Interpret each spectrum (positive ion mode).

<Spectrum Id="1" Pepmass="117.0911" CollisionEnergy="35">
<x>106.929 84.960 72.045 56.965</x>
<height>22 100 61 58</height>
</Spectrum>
Ion C6H13O2+, likely [M+H]+ of C6H12O2; structure open. Some main peaks are unassigned, so the spectrum may be mixed. The spectrum may be mixed. Elutes at 6.5 min.

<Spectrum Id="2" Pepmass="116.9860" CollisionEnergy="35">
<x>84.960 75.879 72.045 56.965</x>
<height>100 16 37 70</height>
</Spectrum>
Likely inorganic or metal-containing ion. This scan alone may not settle the call. Confidence 0.78. Elutes at 6.5 min.

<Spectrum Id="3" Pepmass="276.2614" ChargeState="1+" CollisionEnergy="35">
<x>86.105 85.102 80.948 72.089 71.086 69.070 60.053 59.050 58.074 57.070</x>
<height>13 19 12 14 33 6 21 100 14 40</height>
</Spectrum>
Ion C16H35O3+, likely [M+H]+ of C16H34O3; structure open. What was isolated is the M+1 isotope of that ion. Confidence 0.92. Elutes at 6.5 min.

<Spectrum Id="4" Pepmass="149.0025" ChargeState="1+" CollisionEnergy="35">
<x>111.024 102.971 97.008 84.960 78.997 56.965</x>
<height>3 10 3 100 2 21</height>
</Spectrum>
Likely calcium adduct ion: CaC5H5N2O+. Confidence 0.70. The spectrum may be mixed. Elutes at 6.5 min.

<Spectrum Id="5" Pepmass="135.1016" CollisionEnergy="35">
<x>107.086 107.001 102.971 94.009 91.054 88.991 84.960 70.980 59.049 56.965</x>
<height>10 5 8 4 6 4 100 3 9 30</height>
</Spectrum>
Ion formula probably C6H15O3+. Some main peaks are unassigned, so the spectrum may be mixed. The spectrum may be mixed. Elutes at 6.5 min.

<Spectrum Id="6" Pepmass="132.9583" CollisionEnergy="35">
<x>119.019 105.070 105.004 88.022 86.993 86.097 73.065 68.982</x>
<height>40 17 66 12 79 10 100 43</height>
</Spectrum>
No confident formula. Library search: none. The spectrum may be mixed. Elutes at 6.5 min.

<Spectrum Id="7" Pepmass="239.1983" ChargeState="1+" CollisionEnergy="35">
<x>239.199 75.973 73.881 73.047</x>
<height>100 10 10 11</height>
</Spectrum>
Likely siloxane background ion. This scan alone may not settle the call. Confidence 0.93. Elutes at 6.5 min.

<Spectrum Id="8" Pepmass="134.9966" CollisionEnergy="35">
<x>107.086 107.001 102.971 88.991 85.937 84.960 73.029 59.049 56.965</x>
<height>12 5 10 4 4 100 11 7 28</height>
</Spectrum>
Likely calcium adduct ion: CaC2H7O4+. Confidence 0.78. The spectrum may be mixed. Elutes at 6.5 min.

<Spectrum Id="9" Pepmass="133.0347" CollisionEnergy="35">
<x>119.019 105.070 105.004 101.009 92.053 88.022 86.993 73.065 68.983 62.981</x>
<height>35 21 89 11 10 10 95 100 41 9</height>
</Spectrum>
Likely magnesium adduct ion: MgC3H9O4+. Confidence 0.97. The spectrum may be mixed. Elutes at 6.5 min.

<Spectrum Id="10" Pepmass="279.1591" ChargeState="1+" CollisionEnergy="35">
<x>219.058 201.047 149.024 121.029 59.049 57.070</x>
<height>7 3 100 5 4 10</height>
<label>"" "" "C8H5O3+ loss of C8H18O" "C7H5O2+ loss of C9H18O2" "" "C4H9+"</label>
</Spectrum>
[M+H]+ of C16H22O4; probably Dibutyl phthalate, CCCCOC(=O)c1ccccc1C(=O)OCCCC or a near isomer. Class: Benzene and substituted derivatives. Confidence 0.82. Elutes at 6.5 min.
Candidates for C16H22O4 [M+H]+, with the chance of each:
  0.82 Dibutyl phthalate, CCCCOC(=O)c1ccccc1C(=O)OCCCC
  0.06 Diisobutyl phthalate, CC(C)COC(=O)c1ccccc1C(=O)OCC(C)C
  0.12 not listed

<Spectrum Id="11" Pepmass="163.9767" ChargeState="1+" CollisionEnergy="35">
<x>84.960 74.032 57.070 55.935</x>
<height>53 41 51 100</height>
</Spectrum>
Likely iron adduct ion: FeC3H8O4+. This scan alone may not settle the call. Confidence 0.83. Elutes at 6.5 min.

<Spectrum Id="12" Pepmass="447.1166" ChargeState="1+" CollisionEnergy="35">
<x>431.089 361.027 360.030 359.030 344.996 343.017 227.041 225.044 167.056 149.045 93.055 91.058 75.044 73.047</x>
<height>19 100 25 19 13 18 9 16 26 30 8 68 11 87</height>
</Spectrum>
Fragments with one fitting formula: 149.045 C5H9O5+, 93.055 C3H9O3+, 75.044 C3H7O2+. No confident formula. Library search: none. Elutes at 6.5 min.

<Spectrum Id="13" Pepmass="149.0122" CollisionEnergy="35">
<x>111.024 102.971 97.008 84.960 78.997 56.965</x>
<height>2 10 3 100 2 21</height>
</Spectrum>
Likely calcium adduct ion: CaC3H9O4+. Confidence 0.96. The spectrum may be mixed. Elutes at 6.5 min.

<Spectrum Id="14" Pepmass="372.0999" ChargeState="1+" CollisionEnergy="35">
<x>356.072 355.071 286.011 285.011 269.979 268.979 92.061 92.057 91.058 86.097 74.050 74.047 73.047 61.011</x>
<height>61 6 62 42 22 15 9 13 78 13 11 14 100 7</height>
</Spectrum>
Fragments with one fitting formula: 86.097 C5H12N+. No confident formula. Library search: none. Elutes at 6.5 min.

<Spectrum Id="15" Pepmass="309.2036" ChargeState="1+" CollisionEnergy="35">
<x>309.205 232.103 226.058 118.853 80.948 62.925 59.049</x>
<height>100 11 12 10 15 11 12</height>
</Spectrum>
The ion is C16H30NaO4+. This ion alone may not settle the call. Elutes at 6.5 min.

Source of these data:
Source: Vibrio cholerae
Acquired on: Thermo Fusion Orbitrap
Run details: method: rp pos; strain: N16961 background; material: bacterial cells; factor: mutanat; sample source: Bacterial origin
Dataset: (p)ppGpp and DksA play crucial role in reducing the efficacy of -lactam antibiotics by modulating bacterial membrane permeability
